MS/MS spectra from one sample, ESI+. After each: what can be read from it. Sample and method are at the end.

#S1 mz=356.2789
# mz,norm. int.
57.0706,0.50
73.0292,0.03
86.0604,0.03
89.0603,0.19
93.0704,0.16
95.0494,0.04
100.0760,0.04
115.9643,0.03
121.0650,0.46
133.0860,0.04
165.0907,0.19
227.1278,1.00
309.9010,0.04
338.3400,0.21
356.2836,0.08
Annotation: Likely CC(C)(C)CC(C)(C)c1ccc(OCCOCCOCCO)cc1 (C20H34O4, [M+NH4]+). (p = 0.72). Retention 6.9 min.
Fragment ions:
- 57.0706 C4H9+ (*C(C)(C)C)
- 93.0704 C7H9+
- 121.0650 C8H9O+
- 165.0907 C10H13O2+
- 227.1278 C12H19O4+ (*c1ccc(OCCOCCOCCO)cc1)
- 356.2836 precursor
Ranked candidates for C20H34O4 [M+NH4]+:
- CC(C)(C)CC(C)(C)c1ccc(OCCOCCOCCO)cc1 (72%)
- not listed (28%)

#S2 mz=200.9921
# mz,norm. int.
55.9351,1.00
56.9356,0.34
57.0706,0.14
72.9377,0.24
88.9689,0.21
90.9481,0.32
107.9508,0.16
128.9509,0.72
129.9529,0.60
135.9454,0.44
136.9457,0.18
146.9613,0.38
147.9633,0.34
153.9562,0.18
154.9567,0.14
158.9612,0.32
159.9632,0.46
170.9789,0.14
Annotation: Reads as inorganic or metal-containing ion. (p = 0.80). Retention 5.6 min.

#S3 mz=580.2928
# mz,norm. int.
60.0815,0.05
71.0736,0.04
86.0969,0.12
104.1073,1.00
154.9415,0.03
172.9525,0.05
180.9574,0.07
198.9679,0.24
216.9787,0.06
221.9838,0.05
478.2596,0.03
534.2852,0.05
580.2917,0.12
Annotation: Small ions: 104.1073 C5H14NO+, 86.0969 C5H12N+, 60.0815 C3H10N+. Commonly read as 104.1073 (choline), though other structures fit. Ranked ion formulas (unconfirmed): C28H47NNaO8S+ (98% of fragment height). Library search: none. Retention 6.6 min.

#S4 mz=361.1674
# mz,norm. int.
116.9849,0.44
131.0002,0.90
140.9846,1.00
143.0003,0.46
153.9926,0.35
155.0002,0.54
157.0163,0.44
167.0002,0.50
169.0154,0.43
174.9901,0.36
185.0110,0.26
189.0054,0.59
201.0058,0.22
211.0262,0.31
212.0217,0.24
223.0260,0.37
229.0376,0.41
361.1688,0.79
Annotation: Reads as nickel adduct ion (NiC17H34NOCl+). (p = 0.69). Retention 8.1 min.

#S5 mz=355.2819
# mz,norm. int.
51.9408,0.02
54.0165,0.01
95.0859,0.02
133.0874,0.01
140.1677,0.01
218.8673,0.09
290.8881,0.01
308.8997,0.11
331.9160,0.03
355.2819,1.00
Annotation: The ion is C19H40NaO4+. This ion alone may not settle the call. Retention 7.8 min.

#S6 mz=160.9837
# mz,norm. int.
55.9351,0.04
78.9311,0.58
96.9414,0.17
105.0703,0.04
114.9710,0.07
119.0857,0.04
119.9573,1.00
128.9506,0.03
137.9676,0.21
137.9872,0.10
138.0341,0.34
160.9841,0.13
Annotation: Reads as inorganic or metal-containing ion. (p = 0.80). Retention 6.1 min.

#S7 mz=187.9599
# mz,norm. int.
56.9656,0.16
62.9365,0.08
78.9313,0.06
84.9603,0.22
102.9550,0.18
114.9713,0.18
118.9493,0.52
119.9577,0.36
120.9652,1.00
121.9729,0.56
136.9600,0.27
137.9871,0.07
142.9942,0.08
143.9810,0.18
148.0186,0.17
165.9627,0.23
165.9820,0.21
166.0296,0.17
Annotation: Reads as inorganic or metal-containing ion. (p = 0.80). Retention 5.0 min.

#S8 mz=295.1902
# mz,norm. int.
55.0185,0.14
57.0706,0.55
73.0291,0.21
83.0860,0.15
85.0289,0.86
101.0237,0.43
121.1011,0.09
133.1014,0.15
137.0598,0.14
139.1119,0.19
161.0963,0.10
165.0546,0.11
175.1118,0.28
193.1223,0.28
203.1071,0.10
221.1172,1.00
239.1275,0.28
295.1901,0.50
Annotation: Ion C17H27O4+, likely [M+H]+ of C17H26O4; structure open. (p = 0.88). Retention 6.0 min.
Fragment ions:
- 55.0185 C3H3O+
- 57.0706 C4H9+
- 73.0291 C3H5O2+
- 83.0860 C6H11+
- 85.0289 C4H5O2+
- 101.0237 C4H5O3+
- 121.1011 C9H13+
- 133.1014 C10H13+
- 137.0598 C8H9O2+
- 139.1119 C9H15O+
- 161.0963 C11H13O+
- 165.0546 C9H9O3+
- 175.1118 C12H15O+
- 193.1223 C12H17O2+
- 221.1172 C13H17O3+ loss of C4H10O
- 239.1275 C13H19O4+ loss of C4H8
- 295.1901 precursor

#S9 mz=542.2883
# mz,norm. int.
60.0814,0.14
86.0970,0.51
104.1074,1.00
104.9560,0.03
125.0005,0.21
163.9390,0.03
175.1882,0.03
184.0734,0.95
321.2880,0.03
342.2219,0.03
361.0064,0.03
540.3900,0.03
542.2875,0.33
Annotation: Small ions: 104.1074 C5H14NO+, 86.0970 C5H12N+, 60.0814 C3H10N+. Commonly read as 104.1074 (choline), though other structures fit. No confident formula. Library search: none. Retention 5.2 min.

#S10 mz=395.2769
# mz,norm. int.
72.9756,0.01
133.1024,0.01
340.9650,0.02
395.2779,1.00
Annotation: The ion is C21H40NaO5+. This ion alone may not settle the call. Retention 7.1 min.

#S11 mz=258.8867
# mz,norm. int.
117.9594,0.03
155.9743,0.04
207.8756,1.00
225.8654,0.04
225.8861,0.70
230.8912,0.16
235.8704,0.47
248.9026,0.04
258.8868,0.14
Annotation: Reads as iron adduct ion (Fe2C4H5NO5+). (p = 0.76). Retention 5.1 min.

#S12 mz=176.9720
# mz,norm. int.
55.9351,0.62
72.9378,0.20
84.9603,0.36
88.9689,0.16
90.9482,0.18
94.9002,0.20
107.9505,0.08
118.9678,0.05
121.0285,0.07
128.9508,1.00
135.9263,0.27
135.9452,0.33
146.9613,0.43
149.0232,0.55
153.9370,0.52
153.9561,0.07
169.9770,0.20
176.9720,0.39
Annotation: Reads as inorganic or metal-containing ion. (p = 0.80). Retention 6.1 min.

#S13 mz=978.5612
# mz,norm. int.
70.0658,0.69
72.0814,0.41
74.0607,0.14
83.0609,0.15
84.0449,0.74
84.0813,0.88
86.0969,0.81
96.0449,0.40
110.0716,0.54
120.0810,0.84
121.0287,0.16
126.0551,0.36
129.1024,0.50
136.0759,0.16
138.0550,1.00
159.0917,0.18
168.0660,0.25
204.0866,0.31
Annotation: Small ions: 168.0660 C8H10NO3+, 159.0917 C10H11N2+, 120.0810 C8H10N+, 110.0716 C5H8N3+, 96.0449 C5H6NO+, 86.0969 C5H12N+, 84.0813 C5H10N+, 84.0449 C4H6NO+, 83.0609 C4H7N2+, 74.0607 C3H8NO+, 72.0814 C4H10N+, 70.0658 C4H8N+. Commonly read as 159.0917 (tryptophan immonium), 120.0810 (phenylalanine immonium), 110.0716 (histidine immonium), though other structures fit. No confident formula. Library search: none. Retention 5.2 min.

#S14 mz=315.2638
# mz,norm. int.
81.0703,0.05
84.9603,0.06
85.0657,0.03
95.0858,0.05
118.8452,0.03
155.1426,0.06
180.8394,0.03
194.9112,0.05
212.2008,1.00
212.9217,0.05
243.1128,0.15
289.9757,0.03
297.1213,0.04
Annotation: Ranked ion formulas (unconfirmed): C17H35N2O3+ (42% of fragment height). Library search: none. Retention 4.7 min.

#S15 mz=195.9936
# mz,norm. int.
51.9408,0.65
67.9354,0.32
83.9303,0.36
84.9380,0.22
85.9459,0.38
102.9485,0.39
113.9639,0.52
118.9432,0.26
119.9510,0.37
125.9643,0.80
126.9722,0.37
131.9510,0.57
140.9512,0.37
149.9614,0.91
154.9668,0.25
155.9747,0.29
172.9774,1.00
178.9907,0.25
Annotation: Reads as inorganic or metal-containing ion. (p = 0.80). Retention 5.8 min.

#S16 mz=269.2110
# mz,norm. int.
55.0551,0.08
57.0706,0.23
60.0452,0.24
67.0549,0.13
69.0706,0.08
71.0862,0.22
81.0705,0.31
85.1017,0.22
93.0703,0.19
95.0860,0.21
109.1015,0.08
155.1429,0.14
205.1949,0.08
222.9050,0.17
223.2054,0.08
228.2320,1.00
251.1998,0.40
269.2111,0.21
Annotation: Ion formula probably C16H29O3+. Retention 7.0 min.

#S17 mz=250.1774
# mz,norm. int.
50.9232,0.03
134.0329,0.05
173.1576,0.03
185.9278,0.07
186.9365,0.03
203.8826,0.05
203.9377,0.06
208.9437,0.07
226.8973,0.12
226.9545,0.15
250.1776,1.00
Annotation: Reads as inorganic or metal-containing ion. (p = 0.80). Retention 7.8 min.

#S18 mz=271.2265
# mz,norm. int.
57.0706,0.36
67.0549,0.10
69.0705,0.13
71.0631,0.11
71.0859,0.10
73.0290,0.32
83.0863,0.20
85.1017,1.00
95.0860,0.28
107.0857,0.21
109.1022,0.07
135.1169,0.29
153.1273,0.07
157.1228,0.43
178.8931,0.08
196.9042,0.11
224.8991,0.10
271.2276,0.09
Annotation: Ion formula probably C16H31O3+. (p = 0.63). Retention 6.1 min.
Fragment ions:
- 57.0706 C4H9+
- 67.0549 C5H7+
- 69.0705 C5H9+
- 71.0859 C5H11+
- 73.0290 C3H5O2+
- 83.0863 C6H11+
- 85.1017 C6H13+
- 95.0860 C7H11+
- 107.0857 C8H11+
- 109.1022 C8H13+
- 135.1169 C10H15+
- 153.1273 C10H17O+
- 157.1228 C9H17O2+
- 271.2276 precursor

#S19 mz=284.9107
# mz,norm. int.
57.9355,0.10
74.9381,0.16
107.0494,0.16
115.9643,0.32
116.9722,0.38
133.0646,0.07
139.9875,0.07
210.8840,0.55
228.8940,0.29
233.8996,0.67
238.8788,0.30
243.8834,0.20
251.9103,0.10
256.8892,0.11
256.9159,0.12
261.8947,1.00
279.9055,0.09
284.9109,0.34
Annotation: Reads as inorganic or metal-containing ion. (p = 0.80). Retention 5.8 min.

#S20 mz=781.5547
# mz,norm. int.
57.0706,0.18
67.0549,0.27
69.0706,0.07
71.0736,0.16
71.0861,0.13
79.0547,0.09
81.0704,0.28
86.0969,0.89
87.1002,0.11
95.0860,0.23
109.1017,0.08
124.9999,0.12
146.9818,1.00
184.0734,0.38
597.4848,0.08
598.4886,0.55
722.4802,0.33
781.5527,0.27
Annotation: Likely the lipid PC 34:2 (C42H80NO8P, [M+Na]+). The selected precursor is its M+1 isotope peak. (p = 0.75). Retention 8.1 min.

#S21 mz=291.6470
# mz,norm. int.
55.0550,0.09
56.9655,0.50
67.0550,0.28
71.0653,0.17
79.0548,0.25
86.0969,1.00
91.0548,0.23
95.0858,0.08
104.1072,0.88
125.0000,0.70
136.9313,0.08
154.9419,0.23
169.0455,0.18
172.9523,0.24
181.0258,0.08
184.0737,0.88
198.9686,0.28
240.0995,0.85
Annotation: Small ions: 91.0548 C7H7+, 86.0969 C5H12N+, 79.0548 C6H7+, 67.0550 C5H7+, 55.0550 C4H7+. Commonly read as 91.0548 (benzyl or tropylium), though other structures fit. No confident formula. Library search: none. Retention 6.3 min.

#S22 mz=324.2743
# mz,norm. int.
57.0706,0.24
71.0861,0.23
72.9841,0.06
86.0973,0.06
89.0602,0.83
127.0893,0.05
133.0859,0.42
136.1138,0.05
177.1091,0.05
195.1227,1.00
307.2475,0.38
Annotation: [M+NH4]+ of C16H34O5; best candidate, uncertain: CCCCCCCCOCCOCCOCCOCCO. (p = 0.63). Retention 5.9 min.
Fragment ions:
- 57.0706 C4H9+
- 71.0861 C5H11+
- 89.0602 C4H9O2+
- 133.0859 C6H13O3+
- 195.1227 C8H19O5+
- 307.2475 C16H35O5+ loss of NH3
Ranked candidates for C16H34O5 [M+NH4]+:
- CCCCCCCCOCCOCCOCCOCCO (63%)
- not listed (37%)

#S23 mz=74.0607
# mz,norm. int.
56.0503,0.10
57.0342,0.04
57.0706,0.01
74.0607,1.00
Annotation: Ion formula probably C3H8NO+. (p = 0.89). Retention 8.2 min.
Fragment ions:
- 56.0503 C3H6N+ loss of H2O
- 57.0342 C3H5O+ loss of NH3
- 74.0607 precursor
Ranked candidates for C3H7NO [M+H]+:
- 2-aminoprop-2-en-1-ol, C=C(N)CO (15%)
- N-Methylacetamide, CNC(C)=O (11%)
- Propanamide, CCC(N)=O (9%)
- 3-aminoprop-2-en-1-ol, NC=CCO (8%)
- Aminoacetone, CC(=O)CN (7%)
- not listed (50%)

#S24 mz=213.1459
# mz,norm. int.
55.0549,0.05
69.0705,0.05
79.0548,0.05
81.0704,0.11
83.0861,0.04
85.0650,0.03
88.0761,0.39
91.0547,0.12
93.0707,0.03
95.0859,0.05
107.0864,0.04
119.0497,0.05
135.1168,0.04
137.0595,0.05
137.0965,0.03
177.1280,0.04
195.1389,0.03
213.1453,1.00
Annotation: Small ions: 137.0965 C9H13O+. No confident formula. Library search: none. Retention 4.6 min.

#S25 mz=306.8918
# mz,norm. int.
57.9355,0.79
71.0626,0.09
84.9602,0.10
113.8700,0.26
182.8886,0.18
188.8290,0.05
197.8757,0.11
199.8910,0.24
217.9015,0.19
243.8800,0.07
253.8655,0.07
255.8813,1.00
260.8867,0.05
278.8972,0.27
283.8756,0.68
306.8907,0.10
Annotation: Reads as inorganic or metal-containing ion. (p = 0.80). Retention 4.8 min.

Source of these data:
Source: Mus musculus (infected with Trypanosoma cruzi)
Acquired on: Q Exactive
Sample: health: acute Chagas disease; material: blood plasma; latitude and longitude as deposited: 35.19 N, 97.44 W; method: polar C18, positive mode, Q Exactive; treatment: vehicle; extract: methanol (100%)
Title: Carnitine Blood Plasma Acute and Chronic Stage - Positive Mode
Accession: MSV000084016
